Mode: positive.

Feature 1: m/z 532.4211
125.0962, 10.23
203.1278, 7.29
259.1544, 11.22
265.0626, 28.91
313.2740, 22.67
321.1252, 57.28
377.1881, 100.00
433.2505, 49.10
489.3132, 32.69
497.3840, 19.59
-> The ion is C29H58NO7+. Much of the strong signal is not assigned to this ion. tR 11.9 min.

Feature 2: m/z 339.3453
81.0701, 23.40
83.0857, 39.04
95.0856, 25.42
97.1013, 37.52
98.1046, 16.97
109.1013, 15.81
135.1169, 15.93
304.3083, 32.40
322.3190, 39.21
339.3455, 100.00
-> The ion is C22H44NO+. Class: Fatty Acyls. What was isolated is the M+1 isotope of that ion. Confidence 0.98. tR 12.6 min.

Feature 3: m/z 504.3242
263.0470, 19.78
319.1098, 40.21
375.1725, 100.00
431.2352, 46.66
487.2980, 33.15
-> Tentatively CC(C)(C)c1cc2c(c(C(C)(C)C)c1)OP(=O)(O)Oc1c(cc(C(C)(C)C)cc1C(C)(C)C)C2 (C29H43O4P, [M+NH4]+). Confidence 0.63. tR 13.1 min.
Possible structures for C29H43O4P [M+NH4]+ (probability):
- CC(C)(C)c1cc2c(c(C(C)(C)C)c1)OP(=O)(O)Oc1c(cc(C(C)(C)C)cc1C(C)(C)C)C2: 63%
- something else: 37%
Peak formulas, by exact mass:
- 487.2980 C29H44O4P+ loss of NH3
- 431.2352 C25H36O4P+ loss of C4H11N
- 375.1725 C21H28O4P+
- 319.1098 C17H20O4P+
- 263.0470 C13H12O4P+

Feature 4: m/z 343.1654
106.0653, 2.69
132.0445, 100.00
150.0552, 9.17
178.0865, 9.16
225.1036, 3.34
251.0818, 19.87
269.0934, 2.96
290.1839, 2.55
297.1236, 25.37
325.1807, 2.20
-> [M+H]+ of C19H22N2O4; a weak lead is CCOC(=O)Nc1ccccc1Cc1ccccc1NC(=O)OCC or something close to it. Class: Benzene and substituted derivatives. Confidence 0.52. tR 9.6 min.
Possible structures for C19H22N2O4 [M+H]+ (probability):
- CCOC(=O)Nc1ccccc1Cc1ccccc1NC(=O)OCC: 32%
- CCOC(=O)Nc1ccc(Cc2ccc(NC(=O)OCC)cc2)cc1: 26%
- CCOC(=O)Nc1ccc(Cc2ccccc2NC(=O)OCC)cc1: 6%
- something else: 36%
Peak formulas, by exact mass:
- 297.1236 C17H17N2O3+ loss of C2H6O
- 178.0865 C10H12NO2+
- 150.0552 C8H8NO2+
- 132.0445 C8H6NO+

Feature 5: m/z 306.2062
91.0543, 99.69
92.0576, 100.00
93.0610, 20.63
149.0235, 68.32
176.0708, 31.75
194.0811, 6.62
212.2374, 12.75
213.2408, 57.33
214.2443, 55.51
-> Tentative composition C18H28NO3+. tR 10.3 min.

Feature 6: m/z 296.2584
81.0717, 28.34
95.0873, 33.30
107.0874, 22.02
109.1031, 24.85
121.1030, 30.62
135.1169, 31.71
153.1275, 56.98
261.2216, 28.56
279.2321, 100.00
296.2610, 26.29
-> The ion is C18H34NO2+. A better scan would help confirm this. Confidence 0.98. tR 10.3 min.
Peak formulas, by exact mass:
- 296.2610 C18H34NO2+ precursor
- 279.2321 C18H31O2+ loss of NH3
- 261.2216 C18H29O+ loss of H2O + NH3
- 153.1275 C10H17O+
- 135.1169 C10H15+

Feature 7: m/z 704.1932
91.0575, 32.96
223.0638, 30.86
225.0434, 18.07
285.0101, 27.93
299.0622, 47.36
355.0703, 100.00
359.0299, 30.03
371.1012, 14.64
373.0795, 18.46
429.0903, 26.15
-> Likely siloxane background ion. Confidence 0.95. tR 11.3 min.

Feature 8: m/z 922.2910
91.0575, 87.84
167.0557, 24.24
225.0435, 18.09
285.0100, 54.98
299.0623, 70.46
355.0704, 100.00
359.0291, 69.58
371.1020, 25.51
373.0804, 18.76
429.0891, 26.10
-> Likely siloxane background ion. Confidence 0.95. tR 12.9 min.

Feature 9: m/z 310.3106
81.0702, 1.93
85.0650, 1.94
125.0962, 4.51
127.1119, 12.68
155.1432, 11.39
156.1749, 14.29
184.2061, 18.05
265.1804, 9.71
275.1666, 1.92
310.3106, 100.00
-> Tentative composition C20H40NO+. Confidence 0.83. tR 9.8 min.
Peak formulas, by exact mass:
- 310.3106 C20H40NO+ precursor
- 184.2061 C12H26N+
- 156.1749 C10H22N+
- 155.1432 C10H19O+
- 127.1119 C8H15O+
- 125.0962 C8H13O+
- 85.0650 C5H9O+
- 81.0702 C6H9+

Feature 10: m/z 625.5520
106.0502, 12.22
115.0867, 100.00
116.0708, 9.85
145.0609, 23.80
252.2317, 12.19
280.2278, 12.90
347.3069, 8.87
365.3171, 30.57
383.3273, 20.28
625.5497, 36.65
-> C37H73N2O5+; most likely C37H72N2O5 as [M+H]+. No structure assigned. Class: Carboxylic acids and derivatives. Confidence 0.91. tR 12.5 min.
Possible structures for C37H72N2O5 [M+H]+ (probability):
- Ornithine-containing lipid, CC(C)CCCCCCCCCCCC(=O)OC(CCCCCCCCCCCC(C)C)CC(=O)NC(CCCN)C(=O)O: 15%
- CCCCCCCCCCCCCCC(CC(=O)NC(CCCN)C(=O)O)OC(=O)CCCCCCCCCCCC(C)C (in silico): 6%
- CCCCCCCCCCCCCCC(=O)OC(CCCCCCCCCCCCCC)CC(=O)NC(CCCN)C(=O)O (in silico): 3%
- something else: 76%
Peak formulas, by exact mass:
- 625.5497 C37H73N2O5+ precursor
- 383.3273 C22H43N2O3+
- 365.3171 C22H41N2O2+
- 280.2278 C17H30NO2+
- 252.2317 C16H30NO+
- 145.0609 C5H9N2O3+
- 116.0708 C5H10NO2+
- 115.0867 C5H11N2O+
- 106.0502 C3H8NO3+

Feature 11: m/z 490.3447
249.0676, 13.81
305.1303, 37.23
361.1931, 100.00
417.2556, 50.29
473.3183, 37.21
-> Tentative composition C29H49NO3P+. Class: Benzene and substituted derivatives. Confidence 0.78. tR 11.9 min.
Possible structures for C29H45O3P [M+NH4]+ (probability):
- bis(2,4-ditert-butylphenyl) methyl phosphite, COP(Oc1ccc(C(C)(C)C)cc1C(C)(C)C)Oc1ccc(C(C)(C)C)cc1C(C)(C)C: 30%
- CC(C)(C)c1ccc(OP(C)(=O)Oc2ccc(C(C)(C)C)cc2C(C)(C)C)c(C(C)(C)C)c1: 11%
- something else: 59%
Peak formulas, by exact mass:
- 473.3183 C29H46O3P+ loss of NH3
- 417.2556 C25H38O3P+ loss of C4H11N
- 361.1931 C21H30O3P+
- 305.1303 C17H22O3P+
- 249.0676 C13H14O3P+

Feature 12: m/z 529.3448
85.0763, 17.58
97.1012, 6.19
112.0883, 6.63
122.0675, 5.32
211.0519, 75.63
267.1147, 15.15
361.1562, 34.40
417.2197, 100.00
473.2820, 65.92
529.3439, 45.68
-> Tentative composition C32H50O4P+. Confidence 0.52. tR 11.6 min.
Peak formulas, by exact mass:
- 529.3439 C32H50O4P+ precursor
- 473.2820 C28H42O4P+ loss of C4H8
- 417.2197 C24H34O4P+
- 361.1562 C20H26O4P+
- 267.1147 C14H20O3P+
- 211.0519 C10H12O3P+
- 97.1012 C7H13+

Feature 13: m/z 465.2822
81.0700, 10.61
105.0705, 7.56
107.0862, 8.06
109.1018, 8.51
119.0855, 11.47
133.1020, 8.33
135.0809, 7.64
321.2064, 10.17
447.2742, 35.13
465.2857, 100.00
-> By mass alone: 135.0809 C9H11O+, 119.0855 C9H11+, 109.1018 C8H13+, 105.0705 C8H9+, 81.0700 C6H9+. tR 9.6 min.

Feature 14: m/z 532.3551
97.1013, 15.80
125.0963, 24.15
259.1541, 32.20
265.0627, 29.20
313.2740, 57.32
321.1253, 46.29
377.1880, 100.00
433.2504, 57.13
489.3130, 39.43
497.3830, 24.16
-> Candidate ion formulas, none certain: C31H51NO4P+ 0.60. The first would be C31H50NO4P as [M+H]+. Assuming C31H51NO4P+: main product ions: 489.3130 C29H46O4P+, 433.2504 C25H38O4P+, 377.1880 C21H30O4P+, 321.1253 C17H22O4P+, 265.0627 C13H14O4P+, 125.0963 C8H13O+, 97.1013 C7H13+. tR 11.9 min.

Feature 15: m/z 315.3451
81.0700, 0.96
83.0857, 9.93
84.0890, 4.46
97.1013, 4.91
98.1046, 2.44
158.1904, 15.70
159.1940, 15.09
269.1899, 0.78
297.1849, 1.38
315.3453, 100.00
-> C20H44NO+; most likely C20H44NO as [M]+. No structure assigned. What was isolated is the M+1 isotope of that ion. Confidence 0.71. tR 9.6 min.

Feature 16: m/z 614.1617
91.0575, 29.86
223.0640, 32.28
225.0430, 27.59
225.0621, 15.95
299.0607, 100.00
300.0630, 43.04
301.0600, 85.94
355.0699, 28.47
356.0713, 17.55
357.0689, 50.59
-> Likely siloxane background ion. Confidence 0.95. tR 12.4 min.

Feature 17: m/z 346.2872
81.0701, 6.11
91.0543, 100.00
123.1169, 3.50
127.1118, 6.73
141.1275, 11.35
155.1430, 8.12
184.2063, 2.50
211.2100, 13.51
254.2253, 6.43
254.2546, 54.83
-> By mass alone: 155.1430 C10H19O+, 141.1275 C9H17O+, 127.1118 C8H15O+, 91.0543 C7H7+, 81.0701 C6H9+. Possible markers: 91.0543 (benzyl or tropylium). tR 9.8 min.

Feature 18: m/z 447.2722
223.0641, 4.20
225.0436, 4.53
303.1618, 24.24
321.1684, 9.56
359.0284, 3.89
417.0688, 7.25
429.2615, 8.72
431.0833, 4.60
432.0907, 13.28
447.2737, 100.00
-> The ion is C24H40NaO6+. A better scan would help confirm this. tR 10.2 min.

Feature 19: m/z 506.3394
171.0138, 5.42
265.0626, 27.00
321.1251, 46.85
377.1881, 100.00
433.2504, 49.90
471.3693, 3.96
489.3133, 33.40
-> Tentatively bis(2,4-ditert-butylphenyl) methyl phosphate, COP(=O)(Oc1ccc(C(C)(C)C)cc1C(C)(C)C)Oc1ccc(C(C)(C)C)cc1C(C)(C)C (C29H45O4P, [M+NH4]+). Confidence 0.64. tR 11.9 min.
Possible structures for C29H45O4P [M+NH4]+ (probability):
- bis(2,4-ditert-butylphenyl) methyl phosphate, COP(=O)(Oc1ccc(C(C)(C)C)cc1C(C)(C)C)Oc1ccc(C(C)(C)C)cc1C(C)(C)C: 64%
- something else: 36%
Peak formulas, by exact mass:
- 489.3133 C29H46O4P+ loss of NH3
- 433.2504 C25H38O4P+ loss of C4H11N
- 377.1881 C21H30O4P+
- 321.1251 C17H22O4P+
- 265.0626 C13H14O4P+

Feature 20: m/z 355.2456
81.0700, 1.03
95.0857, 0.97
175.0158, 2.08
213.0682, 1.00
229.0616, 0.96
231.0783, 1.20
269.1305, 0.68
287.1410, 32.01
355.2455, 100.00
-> The ion is C18H36NaO5+. This ion alone may not settle the call. tR 10.8 min.

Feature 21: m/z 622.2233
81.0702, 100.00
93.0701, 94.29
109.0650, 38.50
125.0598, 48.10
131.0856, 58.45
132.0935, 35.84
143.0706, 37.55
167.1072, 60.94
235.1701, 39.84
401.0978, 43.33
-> Candidate ion formulas, none certain: C40H32NO6+ 0.11. By mass alone: 167.1072 C10H15O2+, 143.0706 C7H11O3+, 131.0856 C10H11+, 125.0598 C7H9O2+, 109.0650 C7H9O+, 93.0701 C7H9+, 81.0702 C6H9+. tR 9.4 min.

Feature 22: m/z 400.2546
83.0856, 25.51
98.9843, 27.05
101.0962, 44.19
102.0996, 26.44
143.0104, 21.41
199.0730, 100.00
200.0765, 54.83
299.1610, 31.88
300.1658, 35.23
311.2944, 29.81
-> Likely Tri(butoxyethyl)phosphate, CCCCOCCOP(=O)(OCCOCCCC)OCCOCCCC (C18H39O7P, [M+H]+). What was isolated is the M+1 isotope of that ion. Confidence 0.84. tR 11.4 min.

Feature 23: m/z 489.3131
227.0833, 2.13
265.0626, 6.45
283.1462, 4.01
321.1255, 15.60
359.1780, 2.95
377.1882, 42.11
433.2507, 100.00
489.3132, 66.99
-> C29H46O4P+; most likely C29H45O4P as [M+H]+. No structure assigned. Confidence 0.89. tR 11.4 min.
Possible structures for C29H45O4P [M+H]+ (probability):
- bis(2,4-ditert-butylphenyl) methyl phosphate, COP(=O)(Oc1ccc(C(C)(C)C)cc1C(C)(C)C)Oc1ccc(C(C)(C)C)cc1C(C)(C)C: 37%
- something else: 63%
Peak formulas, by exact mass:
- 489.3132 C29H46O4P+ precursor
- 433.2507 C25H38O4P+ loss of C4H8
- 377.1882 C21H30O4P+
- 321.1255 C17H22O4P+
- 283.1462 C15H24O3P+
- 265.0626 C13H14O4P+

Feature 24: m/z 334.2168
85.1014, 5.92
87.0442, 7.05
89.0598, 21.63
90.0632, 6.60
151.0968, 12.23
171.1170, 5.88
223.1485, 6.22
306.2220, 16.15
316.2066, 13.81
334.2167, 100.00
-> Losses from the precursor: H2O to 316.2066, CO to 306.2220. By mass alone: 171.1170 C13H15+, 89.0598 C4H9O2+, 87.0442 C4H7O2+, 85.1014 C6H13+. Possible markers: 89.0598 (polyethylene glycol unit). tR 11.1 min.

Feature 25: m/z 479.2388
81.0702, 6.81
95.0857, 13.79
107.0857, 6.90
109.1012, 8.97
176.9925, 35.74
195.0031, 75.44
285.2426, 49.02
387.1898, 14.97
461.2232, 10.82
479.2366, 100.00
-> C20H41NaO9P+; most likely C20H41O9P as [M+Na]+. No structure assigned. Class: Glycerophospholipids. Confidence 0.97. tR 9.8 min.
Peak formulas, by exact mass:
- 479.2366 C20H41NaO9P+ precursor
- 387.1898 C17H33NaO6P+ loss of C3H8O3
- 285.2426 C17H33O3+
- 195.0031 C3H9NaO6P+
- 176.9925 C3H7NaO5P+
- 109.1012 C8H13+
- 107.0857 C8H11+
- 95.0857 C7H11+
- 81.0702 C6H9+

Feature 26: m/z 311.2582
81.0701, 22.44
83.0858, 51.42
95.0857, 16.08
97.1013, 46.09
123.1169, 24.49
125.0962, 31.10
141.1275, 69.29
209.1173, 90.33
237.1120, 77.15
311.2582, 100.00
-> The ion is C19H35O3+. Confidence 0.99. tR 10.2 min.
Peak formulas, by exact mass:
- 311.2582 C19H35O3+ precursor
- 141.1275 C9H17O+
- 125.0962 C8H13O+
- 123.1169 C9H15+
- 97.1013 C7H13+
- 95.0857 C7H11+
- 83.0858 C6H11+
- 81.0701 C6H9+

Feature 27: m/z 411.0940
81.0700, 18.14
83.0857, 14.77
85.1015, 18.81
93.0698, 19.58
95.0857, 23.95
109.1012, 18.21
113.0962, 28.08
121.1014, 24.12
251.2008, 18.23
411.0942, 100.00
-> By mass alone: 121.1014 C9H13+, 113.0962 C7H13O+, 109.1012 C8H13+, 95.0857 C7H11+, 93.0698 C7H9+, 85.1015 C6H13+, 83.0857 C6H11+, 81.0700 C6H9+. tR 10.5 min.

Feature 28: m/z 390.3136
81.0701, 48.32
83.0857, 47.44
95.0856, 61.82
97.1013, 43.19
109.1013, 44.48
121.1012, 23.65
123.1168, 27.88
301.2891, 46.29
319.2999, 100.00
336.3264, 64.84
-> Tentative composition C23H45KNO+. This ion alone may not settle the call. Confidence 0.59. tR 11.1 min.
Peak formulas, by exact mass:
- 336.3264 C22H42NO+ loss of CH3K
- 319.2999 C22H39O+ loss of CH6KN
- 301.2891 C22H37+ loss of CH8KNO
- 123.1168 C9H15+
- 121.1012 C9H13+
- 109.1013 C8H13+
- 97.1013 C7H13+
- 95.0856 C7H11+
- 83.0857 C6H11+
- 81.0701 C6H9+

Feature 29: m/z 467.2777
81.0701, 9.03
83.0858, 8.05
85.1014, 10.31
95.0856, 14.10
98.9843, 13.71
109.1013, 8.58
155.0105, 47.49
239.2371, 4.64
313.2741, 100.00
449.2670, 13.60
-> Tentative composition C22H44O8P+. Confidence 0.68. tR 10.5 min.
Peak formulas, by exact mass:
- 449.2670 C22H42O7P+ loss of H2O
- 313.2741 C19H37O3+
- 239.2371 C16H31O+
- 155.0105 C3H8O5P+
- 109.1013 C8H13+
- 98.9843 H4O4P+
- 95.0856 C7H11+
- 85.1014 C6H13+
- 83.0858 C6H11+
- 81.0701 C6H9+

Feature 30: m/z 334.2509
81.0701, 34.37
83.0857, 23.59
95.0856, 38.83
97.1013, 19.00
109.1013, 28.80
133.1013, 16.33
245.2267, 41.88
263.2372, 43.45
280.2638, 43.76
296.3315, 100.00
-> By mass alone: 133.1013 C10H13+, 109.1013 C8H13+, 97.1013 C7H13+, 95.0856 C7H11+, 83.0857 C6H11+, 81.0701 C6H9+. tR 10.4 min.

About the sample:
Source given for the study: environmental samples
Acquired on: Q Exactive
Material: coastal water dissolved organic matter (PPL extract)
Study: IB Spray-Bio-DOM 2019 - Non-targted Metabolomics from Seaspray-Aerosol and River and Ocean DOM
